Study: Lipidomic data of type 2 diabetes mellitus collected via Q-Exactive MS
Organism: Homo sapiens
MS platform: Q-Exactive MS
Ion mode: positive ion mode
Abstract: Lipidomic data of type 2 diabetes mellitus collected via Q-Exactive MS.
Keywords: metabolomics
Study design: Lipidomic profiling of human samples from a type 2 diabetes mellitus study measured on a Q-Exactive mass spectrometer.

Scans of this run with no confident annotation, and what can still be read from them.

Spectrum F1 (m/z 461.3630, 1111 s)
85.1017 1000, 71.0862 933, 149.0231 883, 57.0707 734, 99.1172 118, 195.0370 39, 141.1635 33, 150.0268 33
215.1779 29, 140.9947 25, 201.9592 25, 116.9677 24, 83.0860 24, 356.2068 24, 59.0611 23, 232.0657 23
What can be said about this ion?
Tentatively CC(C)CCCCCCCCOC(=O)c1ccccc1C(=O)OCCCCCCCC(C)C or a related isomer (C29H48O4, [M+H]+). Class: Benzene and substituted derivatives.
Structure candidates for C29H48O4 [M+H]+, most likely first: 16% CC(C)CCCCCCCCOC(=O)c1ccccc1C(=O)OCCCCCCCC(C)C; 8% 1-O-decyl 2-O-undecyl benzene-1,2-dicarboxylate, CCCCCCCCCCCOC(=O)c1ccccc1C(=O)OCCCCCCCCCC; 5% CC(C)CCCCCCCCCCOC(=O)c1ccccc1C(=O)OCCCCCC(C)C; 4% 1-O-decyl 2-O-(9-methyldecyl) benzene-1,2-dicarboxylate, CCCCCCCCCCOC(=O)c1ccccc1C(=O)OCCCCCCCCC(C)C; 3% 2-O-(8-methylnonyl) 1-O-undecyl benzene-1,2-dicarboxylate, CCCCCCCCCCCOC(=O)c1ccccc1C(=O)OCCCCCCCC(C)C; 64% not listed
Peak assignments: 149.0231 C8H5O3+; 99.1172 C7H15+; 85.1017 C6H13+; 71.0862 C5H11+; 57.0707 C4H9+

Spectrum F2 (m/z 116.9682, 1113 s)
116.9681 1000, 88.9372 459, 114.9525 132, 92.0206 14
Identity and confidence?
Likely inorganic or metal-containing ion.

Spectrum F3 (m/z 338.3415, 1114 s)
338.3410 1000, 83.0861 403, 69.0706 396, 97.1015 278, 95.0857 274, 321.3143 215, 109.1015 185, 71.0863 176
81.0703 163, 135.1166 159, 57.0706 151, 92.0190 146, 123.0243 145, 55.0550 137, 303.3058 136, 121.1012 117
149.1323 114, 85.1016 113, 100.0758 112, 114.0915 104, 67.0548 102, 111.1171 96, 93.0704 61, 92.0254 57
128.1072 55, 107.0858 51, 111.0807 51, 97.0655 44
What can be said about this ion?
Tentatively the lipid FA 22:1 amide (C22H43NO, [M+H]+).
Peak assignments: 338.3410 C22H44NO+ precursor; 303.3058 C22H39+ (loss of H2O + NH3); 149.1323 C11H17+; 135.1166 C10H15+; 128.1072 C7H14NO+; 121.1012 C9H13+; 114.0915 C6H12NO+; 111.1171 C8H15+; 111.0807 C7H11O+; 109.1015 C8H13+; 107.0858 C8H11+; 100.0758 C5H10NO+; 97.1015 C7H13+; 97.0655 C6H9O+; 95.0857 C7H11+; 93.0704 C7H9+; 85.1016 C6H13+; 83.0861 C6H11+; 81.0703 C6H9+; 71.0863 C5H11+; 69.0706 C5H9+; 67.0548 C5H7+; 57.0706 C4H9+; 55.0550 C4H7+

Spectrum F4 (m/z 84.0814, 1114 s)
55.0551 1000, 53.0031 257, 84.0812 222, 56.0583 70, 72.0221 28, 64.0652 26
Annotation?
Best ion formula, uncertain: C5H10N+.
Peak assignments: 84.0812 C5H10N+ precursor; 55.0551 C4H7+ (loss of CH3N)

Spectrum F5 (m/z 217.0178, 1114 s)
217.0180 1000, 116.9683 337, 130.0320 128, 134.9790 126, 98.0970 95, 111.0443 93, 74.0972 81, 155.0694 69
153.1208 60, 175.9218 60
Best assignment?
Likely inorganic or metal-containing ion. A better scan would help confirm this.

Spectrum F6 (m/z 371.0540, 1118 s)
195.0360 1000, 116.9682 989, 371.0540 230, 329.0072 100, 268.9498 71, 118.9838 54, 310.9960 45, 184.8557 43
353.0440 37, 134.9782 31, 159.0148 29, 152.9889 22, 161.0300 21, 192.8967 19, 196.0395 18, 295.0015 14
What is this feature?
Likely metal adduct ion.

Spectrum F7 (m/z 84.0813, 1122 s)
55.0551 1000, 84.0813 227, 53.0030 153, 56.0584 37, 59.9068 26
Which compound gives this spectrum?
Best ion formula, uncertain: C5H10N+.
Peak assignments: 84.0813 C5H10N+ precursor; 55.0551 C4H7+ (loss of CH3N)

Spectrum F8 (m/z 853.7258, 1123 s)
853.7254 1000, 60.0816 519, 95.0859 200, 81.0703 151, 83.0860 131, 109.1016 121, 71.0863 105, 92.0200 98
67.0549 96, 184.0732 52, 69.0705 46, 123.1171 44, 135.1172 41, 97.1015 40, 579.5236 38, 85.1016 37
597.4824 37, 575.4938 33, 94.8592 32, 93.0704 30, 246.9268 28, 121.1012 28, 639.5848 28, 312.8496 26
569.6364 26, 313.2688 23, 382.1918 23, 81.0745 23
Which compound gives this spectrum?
The ion is C53H98NaO6+. Class: Glycerolipids.
Peak assignments: 853.7254 C53H98NaO6+ precursor; 135.1172 C10H15+; 123.1171 C9H15+; 121.1012 C9H13+; 109.1016 C8H13+; 97.1015 C7H13+; 95.0859 C7H11+; 93.0704 C7H9+; 85.1016 C6H13+; 83.0860 C6H11+; 81.0703 C6H9+; 71.0863 C5H11+; 69.0705 C5H9+; 67.0549 C5H7+

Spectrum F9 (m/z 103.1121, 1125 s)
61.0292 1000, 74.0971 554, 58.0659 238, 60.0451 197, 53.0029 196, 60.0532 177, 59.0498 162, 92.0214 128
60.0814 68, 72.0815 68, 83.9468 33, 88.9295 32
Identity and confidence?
By mass alone: 74.0971 C4H12N+, 72.0815 C4H10N+, 60.0814 C3H10N+, 59.0498 C3H7O+. Formula: undetermined. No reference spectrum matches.

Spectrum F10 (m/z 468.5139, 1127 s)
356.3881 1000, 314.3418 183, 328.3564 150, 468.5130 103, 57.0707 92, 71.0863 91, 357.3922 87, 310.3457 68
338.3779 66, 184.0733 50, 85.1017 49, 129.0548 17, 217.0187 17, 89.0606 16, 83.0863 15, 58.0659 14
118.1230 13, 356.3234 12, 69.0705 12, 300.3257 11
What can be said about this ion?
The ion is C31H66NO+.

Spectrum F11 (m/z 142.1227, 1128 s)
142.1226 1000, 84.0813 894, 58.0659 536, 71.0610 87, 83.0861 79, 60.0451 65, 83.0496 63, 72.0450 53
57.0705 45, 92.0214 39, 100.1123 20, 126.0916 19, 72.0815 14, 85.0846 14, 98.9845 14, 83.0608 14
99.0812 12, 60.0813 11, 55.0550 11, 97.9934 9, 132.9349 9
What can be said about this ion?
C8H16NO+; most likely C8H15NO as [M+H]+. No structure assigned.
Peak assignments: 142.1226 C8H16NO+ precursor; 84.0813 C5H10N+ (loss of C3H6O); 83.0861 C6H11+ (loss of C2H5NO); 83.0496 C5H7O+ (loss of C3H9N); 72.0450 C3H6NO+ (loss of C5H10); 60.0451 C2H6NO+ (loss of C6H10); 58.0659 C3H8N+ (loss of C5H8O); 57.0705 C4H9+ (loss of C4H7NO)

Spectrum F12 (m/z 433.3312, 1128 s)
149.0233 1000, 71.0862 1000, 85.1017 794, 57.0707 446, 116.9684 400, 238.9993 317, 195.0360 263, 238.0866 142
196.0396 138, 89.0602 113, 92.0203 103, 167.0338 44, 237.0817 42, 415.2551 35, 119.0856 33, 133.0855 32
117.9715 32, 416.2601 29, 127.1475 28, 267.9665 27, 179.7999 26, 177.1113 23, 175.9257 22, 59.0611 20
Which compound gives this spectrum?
C27H45O4+; most likely C27H44O4 as [M+H]+. No structure assigned. Class: Benzene and substituted derivatives.
Structure candidates for C27H44O4 [M+H]+, most likely first: 14% CC(C)CCCCCCCOC(=O)c1ccccc1C(=O)OCCCCCCC(C)C; 9% 2-O-decyl 1-O-nonyl benzene-1,2-dicarboxylate, CCCCCCCCCCOC(=O)c1ccccc1C(=O)OCCCCCCCCC; 77% not listed
Peak assignments: 167.0338 C8H7O4+; 149.0233 C8H5O3+; 85.1017 C6H13+; 71.0862 C5H11+; 57.0707 C4H9+

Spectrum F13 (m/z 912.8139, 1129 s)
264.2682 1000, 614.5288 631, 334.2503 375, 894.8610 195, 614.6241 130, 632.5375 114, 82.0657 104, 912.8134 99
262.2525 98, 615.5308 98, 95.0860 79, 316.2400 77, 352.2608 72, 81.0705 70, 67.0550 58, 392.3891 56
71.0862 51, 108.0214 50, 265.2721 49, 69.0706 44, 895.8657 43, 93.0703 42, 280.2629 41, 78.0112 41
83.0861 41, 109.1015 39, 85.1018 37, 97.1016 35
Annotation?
By mass alone: 95.0860 C7H11+, 82.0657 C5H8N+, 81.0705 C6H9+, 71.0862 C5H11+, 67.0550 C5H7+. Formula: undetermined. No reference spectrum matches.

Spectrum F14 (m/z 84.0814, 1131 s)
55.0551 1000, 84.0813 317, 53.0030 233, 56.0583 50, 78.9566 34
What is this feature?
Best ion formula, uncertain: C5H10N+.
Peak assignments: 84.0813 C5H10N+ precursor; 55.0551 C4H7+ (loss of CH3N)

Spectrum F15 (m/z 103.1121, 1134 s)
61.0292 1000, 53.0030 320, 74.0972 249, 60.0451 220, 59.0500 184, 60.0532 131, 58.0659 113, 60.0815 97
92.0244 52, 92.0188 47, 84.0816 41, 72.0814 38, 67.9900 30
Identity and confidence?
By mass alone: 74.0972 C4H12N+, 60.0815 C3H10N+. Formula: undetermined. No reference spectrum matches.
